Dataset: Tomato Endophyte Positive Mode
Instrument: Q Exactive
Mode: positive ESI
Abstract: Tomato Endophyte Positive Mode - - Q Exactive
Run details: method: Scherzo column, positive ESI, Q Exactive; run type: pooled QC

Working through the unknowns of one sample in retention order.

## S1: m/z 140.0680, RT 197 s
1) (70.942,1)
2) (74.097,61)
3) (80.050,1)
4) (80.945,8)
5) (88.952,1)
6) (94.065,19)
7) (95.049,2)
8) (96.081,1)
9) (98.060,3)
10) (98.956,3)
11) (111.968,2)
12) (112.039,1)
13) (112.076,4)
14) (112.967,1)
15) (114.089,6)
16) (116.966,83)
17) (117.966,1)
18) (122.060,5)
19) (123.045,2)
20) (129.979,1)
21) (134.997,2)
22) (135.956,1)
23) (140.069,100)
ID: Likely inorganic or metal-containing ion. A better scan would help confirm this.

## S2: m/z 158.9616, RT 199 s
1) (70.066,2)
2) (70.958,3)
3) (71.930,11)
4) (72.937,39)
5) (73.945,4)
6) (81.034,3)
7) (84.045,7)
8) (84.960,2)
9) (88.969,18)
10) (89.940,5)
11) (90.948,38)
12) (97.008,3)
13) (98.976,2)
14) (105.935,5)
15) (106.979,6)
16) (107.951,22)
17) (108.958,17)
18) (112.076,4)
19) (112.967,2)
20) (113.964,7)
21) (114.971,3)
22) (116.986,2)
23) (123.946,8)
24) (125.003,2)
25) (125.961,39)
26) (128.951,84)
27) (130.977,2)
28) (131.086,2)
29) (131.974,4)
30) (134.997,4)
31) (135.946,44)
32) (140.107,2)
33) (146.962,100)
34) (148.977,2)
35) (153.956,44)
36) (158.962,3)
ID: Likely inorganic or metal-containing ion.

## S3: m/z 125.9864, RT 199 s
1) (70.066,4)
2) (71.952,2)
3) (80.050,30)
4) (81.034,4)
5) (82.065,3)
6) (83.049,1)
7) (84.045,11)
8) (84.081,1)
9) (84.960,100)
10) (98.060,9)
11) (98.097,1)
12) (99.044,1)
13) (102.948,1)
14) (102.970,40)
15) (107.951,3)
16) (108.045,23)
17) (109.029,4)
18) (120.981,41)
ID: Likely calcium adduct ion: CaC3H4NO2+.

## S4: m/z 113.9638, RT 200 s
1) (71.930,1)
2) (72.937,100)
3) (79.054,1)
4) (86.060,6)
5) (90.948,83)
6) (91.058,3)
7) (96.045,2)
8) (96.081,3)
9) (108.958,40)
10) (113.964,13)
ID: Likely iron adduct ion: FeC2H4NO+.

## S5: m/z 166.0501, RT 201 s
1) (80.050,2) = C5H6N+
2) (95.049,9) = C6H7O+
3) (96.045,1) = C5H6NO+
4) (103.054,1)
5) (107.036,1) = C6H5NO+•
6) (108.044,4) = C6H6NO+
7) (110.060,11) = C6H8NO+
8) (114.971,1)
9) (119.951,1)
10) (120.045,1) = C7H6NO+
11) (120.081,11)
12) (121.065,2)
13) (122.060,5) = C7H8NO+
14) (123.044,4) = C7H7O2+
15) (124.076,1)
16) (136.076,1)
17) (138.055,7) = C7H8NO2+
18) (138.091,2)
19) (138.101,1)
20) (142.967,5)
21) (148.038,1)
22) (148.048,1)
23) (148.076,3)
24) (151.027,6) = C7H5NO3+•
25) (151.039,1)
26) (166.050,100) = C8H8NO3+ (precursor)
ID: Likely formula C8H7NO3 ([M+H]+, ion C8H8NO3+).
Candidates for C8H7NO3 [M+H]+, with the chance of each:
  0.45 Coixol, COc1ccc2nc(O)oc2c1
  0.11 5-methoxy-3H-1,3-benzoxazol-2-one, COc1ccc2oc(=O)[nH]c2c1
  0.44 something else

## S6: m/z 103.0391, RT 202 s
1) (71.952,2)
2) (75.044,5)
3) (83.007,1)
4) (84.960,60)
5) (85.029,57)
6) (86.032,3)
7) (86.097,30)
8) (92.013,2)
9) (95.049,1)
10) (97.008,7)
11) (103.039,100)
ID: Neutral losses: H2O to 85.029. Small ions: 85.029 C4H5O2+, 75.044 C3H7O2+.

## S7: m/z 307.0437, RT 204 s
1) (79.055,21) = C6H7+
2) (81.070,100) = C6H9+
3) (83.086,5) = C6H11+
4) (91.055,6) = C7H7+
5) (93.070,25) = C7H9+
6) (94.073,7)
7) (95.086,85) = C7H11+
8) (97.101,6)
9) (105.070,10) = C8H9+
10) (107.086,11) = C8H11+
11) (108.088,6)
12) (109.065,5) = C7H9O+
13) (109.102,44)
14) (121.101,21)
15) (123.117,27)
16) (131.086,6)
17) (133.101,8)
18) (135.117,23)
19) (145.101,7)
20) (149.133,7)
21) (174.039,82) = C4H6N4O4+•
22) (175.002,74) = C5H4KN4O+
23) (175.043,71)
24) (175.957,5)
25) (176.152,5)
26) (261.223,8)
27) (307.044,63) = C10H12KN4O5+ (precursor)
ID: Ion formula probably C10H12KN4O5+. This ion alone may not settle the call.

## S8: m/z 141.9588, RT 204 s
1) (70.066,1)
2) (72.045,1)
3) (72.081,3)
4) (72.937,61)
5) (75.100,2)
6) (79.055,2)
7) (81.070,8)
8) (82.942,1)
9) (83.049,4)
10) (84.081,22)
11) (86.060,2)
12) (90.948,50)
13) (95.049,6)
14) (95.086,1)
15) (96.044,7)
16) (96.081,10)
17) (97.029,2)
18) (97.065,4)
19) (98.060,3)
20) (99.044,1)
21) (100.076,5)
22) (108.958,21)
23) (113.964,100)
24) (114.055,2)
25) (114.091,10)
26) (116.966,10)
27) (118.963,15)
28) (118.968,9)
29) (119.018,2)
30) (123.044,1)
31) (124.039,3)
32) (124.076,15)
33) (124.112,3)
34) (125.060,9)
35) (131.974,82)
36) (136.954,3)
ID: Likely inorganic or metal-containing ion.
